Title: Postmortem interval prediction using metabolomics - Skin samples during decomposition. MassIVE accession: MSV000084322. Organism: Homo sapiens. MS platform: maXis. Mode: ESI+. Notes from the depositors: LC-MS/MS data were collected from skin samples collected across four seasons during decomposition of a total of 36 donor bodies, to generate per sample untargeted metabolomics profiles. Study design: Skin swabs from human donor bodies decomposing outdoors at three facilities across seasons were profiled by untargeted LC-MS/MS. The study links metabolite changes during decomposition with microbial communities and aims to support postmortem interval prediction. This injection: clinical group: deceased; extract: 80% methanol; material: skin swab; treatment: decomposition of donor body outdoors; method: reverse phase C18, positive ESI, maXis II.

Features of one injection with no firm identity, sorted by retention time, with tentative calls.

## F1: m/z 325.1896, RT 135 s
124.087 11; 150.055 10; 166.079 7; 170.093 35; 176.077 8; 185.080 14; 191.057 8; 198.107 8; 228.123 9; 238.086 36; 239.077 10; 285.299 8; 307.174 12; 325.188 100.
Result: Best ion formula, uncertain: C20H25N2O2+.

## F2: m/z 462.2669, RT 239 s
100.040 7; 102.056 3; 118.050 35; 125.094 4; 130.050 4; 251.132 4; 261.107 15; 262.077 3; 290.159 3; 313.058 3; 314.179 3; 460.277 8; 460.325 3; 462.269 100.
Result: By mass alone: 102.056 C4H8NO2+, 100.040 C4H6NO2+.

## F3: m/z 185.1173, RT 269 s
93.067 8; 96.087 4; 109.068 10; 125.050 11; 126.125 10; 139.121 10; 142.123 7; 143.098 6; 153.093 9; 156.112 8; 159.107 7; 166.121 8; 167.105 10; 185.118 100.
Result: Best ion formula, uncertain: C10H17O3+. A better scan would help confirm this.

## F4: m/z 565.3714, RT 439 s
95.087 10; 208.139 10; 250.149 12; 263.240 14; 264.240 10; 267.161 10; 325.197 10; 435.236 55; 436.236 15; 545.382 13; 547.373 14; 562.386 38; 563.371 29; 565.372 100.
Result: By mass alone: 95.087 C7H11+.

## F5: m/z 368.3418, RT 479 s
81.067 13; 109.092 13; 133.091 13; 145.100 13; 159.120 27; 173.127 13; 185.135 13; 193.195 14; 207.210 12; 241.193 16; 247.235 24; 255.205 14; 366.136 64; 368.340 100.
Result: Unknown.

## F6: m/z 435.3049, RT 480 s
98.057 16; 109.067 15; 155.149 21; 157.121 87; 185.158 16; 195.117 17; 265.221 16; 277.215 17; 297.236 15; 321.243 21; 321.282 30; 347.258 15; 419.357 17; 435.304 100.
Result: Unknown.
